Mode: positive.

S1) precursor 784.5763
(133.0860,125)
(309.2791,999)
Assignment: C40H82NO13+; most likely C40H78O13 as [M+NH4]+. No structure assigned. Eluted at 24.6 min.
Candidates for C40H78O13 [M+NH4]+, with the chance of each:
  CCCCCCCCC=CCCCCCCCC(=O)OCCOCCOCCOCCOCCOCCOCCOCCOCCOCCOCCO (in silico) 18%
  other 82%
Peak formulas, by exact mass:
  309.2791: C20H37O2+
  133.0860: C6H13O3+

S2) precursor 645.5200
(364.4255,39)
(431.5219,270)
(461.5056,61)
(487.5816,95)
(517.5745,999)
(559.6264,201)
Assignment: Likely inorganic or metal-containing ion. Eluted at 24.9 min.

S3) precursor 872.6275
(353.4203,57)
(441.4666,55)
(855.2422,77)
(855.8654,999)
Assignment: Composition C44H90NO15+; not identified further. A better scan would help confirm this. Some main peaks are unassigned, so the spectrum may be mixed. Eluted at 24.1 min.

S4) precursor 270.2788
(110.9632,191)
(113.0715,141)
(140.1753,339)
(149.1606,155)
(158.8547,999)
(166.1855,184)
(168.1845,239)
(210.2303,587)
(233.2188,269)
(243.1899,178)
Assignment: Tentative composition C17H36NO+. Some main peaks are unassigned, so the spectrum may be mixed. Eluted at 24.5 min.

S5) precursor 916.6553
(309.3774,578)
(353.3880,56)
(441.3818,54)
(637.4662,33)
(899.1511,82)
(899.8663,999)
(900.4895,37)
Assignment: Tentative composition C46H94NO16+. A better scan would help confirm this. Some main peaks are unassigned, so the spectrum may be mixed. Eluted at 23.9 min.

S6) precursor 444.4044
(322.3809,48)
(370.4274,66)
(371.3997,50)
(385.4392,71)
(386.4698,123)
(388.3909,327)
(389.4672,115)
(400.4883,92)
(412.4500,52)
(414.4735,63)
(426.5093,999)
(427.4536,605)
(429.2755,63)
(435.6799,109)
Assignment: Tentative composition C26H54NO4+. A better scan would help confirm this. Some main peaks are unassigned, so the spectrum may be mixed. Eluted at 24.9 min.

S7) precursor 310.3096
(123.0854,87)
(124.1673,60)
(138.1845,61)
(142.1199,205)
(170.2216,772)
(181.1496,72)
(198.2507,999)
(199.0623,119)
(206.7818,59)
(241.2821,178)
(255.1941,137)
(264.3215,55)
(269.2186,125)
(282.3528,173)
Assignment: Tentative composition C20H40NO+. A better scan would help confirm this. Some main peaks are unassigned, so the spectrum may be mixed. Eluted at 24.3 min.

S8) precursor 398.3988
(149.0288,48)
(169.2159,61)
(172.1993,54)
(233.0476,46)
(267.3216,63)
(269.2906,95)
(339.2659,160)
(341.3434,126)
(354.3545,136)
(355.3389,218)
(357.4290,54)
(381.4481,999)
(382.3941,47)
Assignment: Tentative composition C25H52NO2+. Some main peaks are unassigned, so the spectrum may be mixed. Eluted at 24.7 min.

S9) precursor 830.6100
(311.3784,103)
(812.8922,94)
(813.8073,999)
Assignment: Tentative composition C42H86NO14+. The selected precursor is its M+2 isotope peak. Eluted at 24.5 min.

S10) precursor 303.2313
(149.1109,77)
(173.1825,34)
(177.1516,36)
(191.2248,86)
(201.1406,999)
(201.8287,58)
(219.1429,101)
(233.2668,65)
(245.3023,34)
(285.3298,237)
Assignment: Tentative composition C20H31O2+. A better scan would help confirm this. Some main peaks are unassigned, so the spectrum may be mixed. Eluted at 24.2 min.

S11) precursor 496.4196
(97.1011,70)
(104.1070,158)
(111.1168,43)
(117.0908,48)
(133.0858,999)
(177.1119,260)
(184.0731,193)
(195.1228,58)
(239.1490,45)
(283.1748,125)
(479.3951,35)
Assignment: [M+NH4]+ of C26H54O7; a weak lead is 3,6,9,12,15,18-Hexaoxadotriacontan-1-ol, CCCCCCCCCCCCCCOCCOCCOCCOCCOCCOCCO or something close to it. Eluted at 24.4 min.
Candidates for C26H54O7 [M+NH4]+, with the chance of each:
  3,6,9,12,15,18-Hexaoxadotriacontan-1-ol, CCCCCCCCCCCCCCOCCOCCOCCOCCOCCOCCO 41%
  CCCCCCCCCCCCC(C)OCCOCCOCCOCCOCCOCCO (in silico) 7%
  other 52%
Peak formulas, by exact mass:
  283.1748: C12H27O7+
  239.1490: C10H23O6+
  195.1228: C8H19O5+
  117.0908: C6H13O2+
  111.1168: C8H15+
  97.1011: C7H13+

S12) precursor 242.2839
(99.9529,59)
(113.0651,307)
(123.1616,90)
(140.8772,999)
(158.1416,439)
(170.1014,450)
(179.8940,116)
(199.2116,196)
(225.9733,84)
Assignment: Composition C16H36N+; not identified further. Some main peaks are unassigned, so the spectrum may be mixed. Eluted at 24.4 min.

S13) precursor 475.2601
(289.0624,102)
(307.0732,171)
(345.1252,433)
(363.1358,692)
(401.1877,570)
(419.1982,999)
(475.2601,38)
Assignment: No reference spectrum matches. Ranked ion formulas (unconfirmed): C27H40O5P+ 0.55. Top candidate: [M+H]+ of C27H39O5P. If C27H40O5P+: fragments: 419.1982 C23H32O5P+, 401.1877 C23H30O4P+, 363.1358 C19H24O5P+, 345.1252 C19H22O4P+, 307.0732 C15H16O5P+, 289.0624 C15H14O4P+. Losses from the precursor: C4H8 to 419.1982. Eluted at 24.3 min.

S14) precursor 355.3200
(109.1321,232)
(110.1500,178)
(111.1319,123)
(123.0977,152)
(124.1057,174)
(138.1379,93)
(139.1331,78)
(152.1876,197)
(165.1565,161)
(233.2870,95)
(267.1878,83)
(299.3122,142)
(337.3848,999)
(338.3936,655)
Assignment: Tentative composition C22H43O3+. A better scan would help confirm this. Some main peaks are unassigned, so the spectrum may be mixed. Eluted at 24.8 min.

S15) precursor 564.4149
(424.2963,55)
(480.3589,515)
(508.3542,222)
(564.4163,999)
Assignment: Tentative composition C35H54N3O3+. Eluted at 24.4 min.
Peak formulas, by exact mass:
  564.4163: precursor
  508.3542: C31H46N3O3+ (C4H8 lost)
  480.3589: C30H46N3O2+ (C5H8O lost)
  424.2963: C26H38N3O2+

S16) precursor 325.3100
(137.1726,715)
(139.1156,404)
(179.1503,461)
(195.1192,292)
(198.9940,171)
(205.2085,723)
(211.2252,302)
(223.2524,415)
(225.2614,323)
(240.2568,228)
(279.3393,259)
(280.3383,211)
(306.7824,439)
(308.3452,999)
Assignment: Composition C21H41O2+; not identified further. A better scan would help confirm this. Some main peaks are unassigned, so the spectrum may be mixed. Eluted at 25.1 min.

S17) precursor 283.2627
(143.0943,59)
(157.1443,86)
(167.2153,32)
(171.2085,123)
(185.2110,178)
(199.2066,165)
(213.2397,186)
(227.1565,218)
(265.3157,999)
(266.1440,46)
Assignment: Tentative composition C18H35O2+. Some main peaks are unassigned, so the spectrum may be mixed. Eluted at 24.2 min.

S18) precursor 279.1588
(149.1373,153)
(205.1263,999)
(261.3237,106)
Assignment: Tentative composition C16H23O4+. A better scan would help confirm this. Some main peaks are unassigned, so the spectrum may be mixed. Eluted at 24.6 min.

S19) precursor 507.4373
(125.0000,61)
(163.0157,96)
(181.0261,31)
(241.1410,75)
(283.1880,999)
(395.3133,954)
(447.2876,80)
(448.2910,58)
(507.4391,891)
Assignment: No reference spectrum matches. Ranked ion formulas (unconfirmed): C30H60NaO4+ 0.22. Eluted at 24.6 min.

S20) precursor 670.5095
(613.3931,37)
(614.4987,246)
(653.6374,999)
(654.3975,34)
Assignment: Likely inorganic or metal-containing ion. A better scan would help confirm this. Eluted at 24.7 min.

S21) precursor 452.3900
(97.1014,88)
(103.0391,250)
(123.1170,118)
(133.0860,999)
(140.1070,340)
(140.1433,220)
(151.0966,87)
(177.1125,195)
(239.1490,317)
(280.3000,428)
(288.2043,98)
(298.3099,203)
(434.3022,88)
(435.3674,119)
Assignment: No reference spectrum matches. No confident formula. By mass alone: 140.1433 C9H18N+, 140.1070 C8H14NO+, 133.0860 C6H13O3+, 123.1170 C9H15+, 103.0391 C4H7O3+, 97.1014 C7H13+. Possible markers: 133.0860 (polyethylene glycol unit). Eluted at 24.8 min.

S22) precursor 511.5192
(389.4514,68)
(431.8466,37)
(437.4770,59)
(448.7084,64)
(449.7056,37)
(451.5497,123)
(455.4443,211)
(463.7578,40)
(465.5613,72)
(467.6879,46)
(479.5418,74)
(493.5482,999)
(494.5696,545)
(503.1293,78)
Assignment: Tentative composition C32H67N2O2+. A better scan would help confirm this. Some main peaks are unassigned, so the spectrum may be mixed. Eluted at 24.7 min.

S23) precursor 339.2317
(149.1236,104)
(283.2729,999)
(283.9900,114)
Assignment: Composition C23H31O2+; not identified further. A better scan would help confirm this. Some main peaks are unassigned, so the spectrum may be mixed. Eluted at 24.7 min.

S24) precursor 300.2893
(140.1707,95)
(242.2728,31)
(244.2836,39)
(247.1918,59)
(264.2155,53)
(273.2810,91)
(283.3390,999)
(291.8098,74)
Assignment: Composition C18H38NO2+; not identified further. Some main peaks are unassigned, so the spectrum may be mixed. Eluted at 24.9 min.

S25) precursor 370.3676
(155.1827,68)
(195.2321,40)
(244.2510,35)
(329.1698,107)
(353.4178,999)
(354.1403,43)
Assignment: Tentative composition C23H48NO2+. A better scan would help confirm this. Some main peaks are unassigned, so the spectrum may be mixed. Eluted at 24.7 min.

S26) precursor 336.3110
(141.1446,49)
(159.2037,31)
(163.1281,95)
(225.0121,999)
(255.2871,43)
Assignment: Composition C19H38N5+; not identified further. A better scan would help confirm this. Some main peaks are unassigned, so the spectrum may be mixed. Eluted at 24.0 min.

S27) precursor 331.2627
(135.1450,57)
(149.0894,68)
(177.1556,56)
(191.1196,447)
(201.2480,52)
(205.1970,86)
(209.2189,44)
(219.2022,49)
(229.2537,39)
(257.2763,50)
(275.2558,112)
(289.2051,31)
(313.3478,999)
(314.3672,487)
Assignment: Tentative composition C22H35O2+. A better scan would help confirm this. Some main peaks are unassigned, so the spectrum may be mixed. Eluted at 24.7 min.

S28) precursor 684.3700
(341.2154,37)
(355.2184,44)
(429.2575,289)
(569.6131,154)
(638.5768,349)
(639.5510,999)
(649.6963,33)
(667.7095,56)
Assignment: Likely siloxane background ion. A better scan would help confirm this. Eluted at 24.2 min.

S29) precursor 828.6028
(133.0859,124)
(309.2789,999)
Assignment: [M+NH4]+ of C42H82O14; a weak lead is CCCCCCCCC=CCCCCCCCC(=O)OCCOCCOCCOCCOCCOCCOCCOCCOCCOCCOCCOCCO or something close to it. Eluted at 24.4 min.
Candidates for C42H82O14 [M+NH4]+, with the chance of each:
  CCCCCCCCC=CCCCCCCCC(=O)OCCOCCOCCOCCOCCOCCOCCOCCOCCOCCOCCOCCO 58%
  CCCCCCCCC=CCCCCCCCC(=O)C(O)COCCOCCOCCOCCOCCOCCOCCOCCOCCOCCOCCO 5%
  other 37%
Peak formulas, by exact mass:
  309.2789: C20H37O2+
  133.0859: C6H13O3+

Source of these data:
Organism: Homo sapiens
MS platform: LTQ Orbitrap Velos
Study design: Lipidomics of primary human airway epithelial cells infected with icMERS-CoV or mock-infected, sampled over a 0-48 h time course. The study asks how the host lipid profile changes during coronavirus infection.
Time: 12 h
Treatment: icMERS-CoV infection
Material: primary human airway epithelial cells
Method: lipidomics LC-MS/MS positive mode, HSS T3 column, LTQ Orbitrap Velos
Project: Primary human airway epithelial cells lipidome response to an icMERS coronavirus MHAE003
